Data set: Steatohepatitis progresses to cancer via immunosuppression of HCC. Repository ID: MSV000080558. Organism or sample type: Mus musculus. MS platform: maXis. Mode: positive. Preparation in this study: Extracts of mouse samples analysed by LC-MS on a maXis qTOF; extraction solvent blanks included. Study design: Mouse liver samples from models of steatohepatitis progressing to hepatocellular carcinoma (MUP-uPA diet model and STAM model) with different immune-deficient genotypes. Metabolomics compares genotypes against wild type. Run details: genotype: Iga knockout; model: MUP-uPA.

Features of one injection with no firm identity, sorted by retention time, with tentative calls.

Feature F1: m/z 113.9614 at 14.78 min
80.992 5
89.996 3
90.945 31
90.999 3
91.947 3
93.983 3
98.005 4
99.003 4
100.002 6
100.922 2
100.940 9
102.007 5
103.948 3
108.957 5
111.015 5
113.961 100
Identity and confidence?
Likely inorganic or metal-containing ion. A better scan would help confirm this. Confidence 0.62.

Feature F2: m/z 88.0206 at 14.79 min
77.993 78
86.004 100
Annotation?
Ion formula C3H6NS+; adduct and structure open. A better scan would help confirm this.

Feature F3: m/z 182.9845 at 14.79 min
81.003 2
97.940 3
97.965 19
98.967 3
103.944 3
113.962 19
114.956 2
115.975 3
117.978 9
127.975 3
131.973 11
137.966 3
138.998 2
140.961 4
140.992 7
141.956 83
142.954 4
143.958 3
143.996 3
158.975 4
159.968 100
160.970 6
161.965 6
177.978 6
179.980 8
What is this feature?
Likely inorganic or metal-containing ion. Confidence 0.80.

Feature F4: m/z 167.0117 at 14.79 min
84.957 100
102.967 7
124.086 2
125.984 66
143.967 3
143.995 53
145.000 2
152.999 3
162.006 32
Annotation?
Likely inorganic or metal-containing ion. Confidence 0.80.

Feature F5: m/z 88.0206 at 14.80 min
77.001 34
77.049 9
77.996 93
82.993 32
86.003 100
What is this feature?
Ion formula C3H6NS+; adduct and structure open. A better scan would help confirm this.

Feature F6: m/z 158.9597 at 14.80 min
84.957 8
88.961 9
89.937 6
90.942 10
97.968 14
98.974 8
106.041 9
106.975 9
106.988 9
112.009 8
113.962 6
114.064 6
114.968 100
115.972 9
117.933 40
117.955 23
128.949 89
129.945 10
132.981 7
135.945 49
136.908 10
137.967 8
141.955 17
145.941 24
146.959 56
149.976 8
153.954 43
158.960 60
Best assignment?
Likely inorganic or metal-containing ion. Confidence 0.80.

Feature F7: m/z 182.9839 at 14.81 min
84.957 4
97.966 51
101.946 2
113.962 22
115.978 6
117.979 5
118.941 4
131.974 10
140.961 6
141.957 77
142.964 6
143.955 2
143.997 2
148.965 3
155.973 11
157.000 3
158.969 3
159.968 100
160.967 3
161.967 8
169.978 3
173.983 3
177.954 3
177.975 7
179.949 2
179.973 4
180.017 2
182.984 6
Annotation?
Likely inorganic or metal-containing ion. Confidence 0.80.

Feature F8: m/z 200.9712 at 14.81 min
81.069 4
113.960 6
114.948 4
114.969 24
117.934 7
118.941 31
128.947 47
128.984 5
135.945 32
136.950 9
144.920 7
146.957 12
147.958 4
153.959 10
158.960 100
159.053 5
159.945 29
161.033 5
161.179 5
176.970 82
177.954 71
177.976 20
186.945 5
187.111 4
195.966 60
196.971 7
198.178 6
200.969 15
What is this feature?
Likely inorganic or metal-containing ion. Confidence 0.80.

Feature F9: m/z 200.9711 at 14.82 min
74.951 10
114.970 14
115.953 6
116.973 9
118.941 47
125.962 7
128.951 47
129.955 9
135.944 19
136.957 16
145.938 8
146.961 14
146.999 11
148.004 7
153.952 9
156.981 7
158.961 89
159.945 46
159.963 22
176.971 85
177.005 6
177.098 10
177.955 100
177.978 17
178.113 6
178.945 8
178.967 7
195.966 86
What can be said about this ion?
Likely inorganic or metal-containing ion. Confidence 0.80.

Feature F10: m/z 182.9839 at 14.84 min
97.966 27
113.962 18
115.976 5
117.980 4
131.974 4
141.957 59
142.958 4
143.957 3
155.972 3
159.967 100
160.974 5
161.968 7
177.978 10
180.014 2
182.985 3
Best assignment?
Likely inorganic or metal-containing ion. Confidence 0.80.

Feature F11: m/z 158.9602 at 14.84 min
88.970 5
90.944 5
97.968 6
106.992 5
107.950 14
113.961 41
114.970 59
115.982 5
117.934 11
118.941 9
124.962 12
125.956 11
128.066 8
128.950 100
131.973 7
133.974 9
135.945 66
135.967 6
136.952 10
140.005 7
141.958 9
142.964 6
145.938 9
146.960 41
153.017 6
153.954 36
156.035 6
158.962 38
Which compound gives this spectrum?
Likely inorganic or metal-containing ion. Confidence 0.80.

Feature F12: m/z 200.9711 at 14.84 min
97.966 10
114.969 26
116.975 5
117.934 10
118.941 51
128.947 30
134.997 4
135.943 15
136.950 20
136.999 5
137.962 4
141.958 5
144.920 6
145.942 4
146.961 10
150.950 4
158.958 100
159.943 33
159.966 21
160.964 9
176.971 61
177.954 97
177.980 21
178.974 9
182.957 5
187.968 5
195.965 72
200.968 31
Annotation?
Likely inorganic or metal-containing ion. Confidence 0.80.

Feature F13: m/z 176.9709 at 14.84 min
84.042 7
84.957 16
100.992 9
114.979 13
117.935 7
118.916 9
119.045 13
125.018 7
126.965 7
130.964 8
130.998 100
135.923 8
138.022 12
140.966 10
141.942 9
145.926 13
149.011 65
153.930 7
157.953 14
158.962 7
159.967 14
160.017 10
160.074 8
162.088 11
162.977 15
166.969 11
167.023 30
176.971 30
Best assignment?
Tentative composition CH7O6P2+. Some main peaks are unassigned, so the spectrum may be mixed.

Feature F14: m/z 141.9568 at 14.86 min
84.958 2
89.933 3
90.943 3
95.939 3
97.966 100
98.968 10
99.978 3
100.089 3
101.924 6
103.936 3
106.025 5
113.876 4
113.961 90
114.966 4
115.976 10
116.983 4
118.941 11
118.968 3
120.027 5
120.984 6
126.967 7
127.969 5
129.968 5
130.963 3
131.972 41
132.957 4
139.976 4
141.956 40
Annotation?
Likely inorganic or metal-containing ion. Confidence 0.80.

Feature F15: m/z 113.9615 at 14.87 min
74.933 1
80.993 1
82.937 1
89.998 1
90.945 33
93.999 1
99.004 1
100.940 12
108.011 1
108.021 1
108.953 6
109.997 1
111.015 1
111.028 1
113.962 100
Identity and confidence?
Likely inorganic or metal-containing ion. Confidence 0.80.

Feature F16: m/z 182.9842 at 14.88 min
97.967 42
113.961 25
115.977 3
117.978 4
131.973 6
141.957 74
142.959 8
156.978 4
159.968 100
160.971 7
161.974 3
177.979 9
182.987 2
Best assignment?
Likely inorganic or metal-containing ion. Confidence 0.80.

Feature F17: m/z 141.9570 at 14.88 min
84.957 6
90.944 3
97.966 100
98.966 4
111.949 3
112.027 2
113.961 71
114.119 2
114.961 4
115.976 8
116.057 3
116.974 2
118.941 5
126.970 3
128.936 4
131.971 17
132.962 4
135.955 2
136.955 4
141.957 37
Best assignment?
Likely inorganic or metal-containing ion. Confidence 0.80.

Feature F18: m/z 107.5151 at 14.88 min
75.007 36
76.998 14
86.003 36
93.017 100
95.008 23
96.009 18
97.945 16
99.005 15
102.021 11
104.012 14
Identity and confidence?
Formula: undetermined. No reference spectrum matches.

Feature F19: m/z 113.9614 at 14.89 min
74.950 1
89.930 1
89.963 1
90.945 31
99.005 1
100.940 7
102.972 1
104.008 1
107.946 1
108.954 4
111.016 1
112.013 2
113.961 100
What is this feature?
Likely inorganic or metal-containing ion. Confidence 0.80.
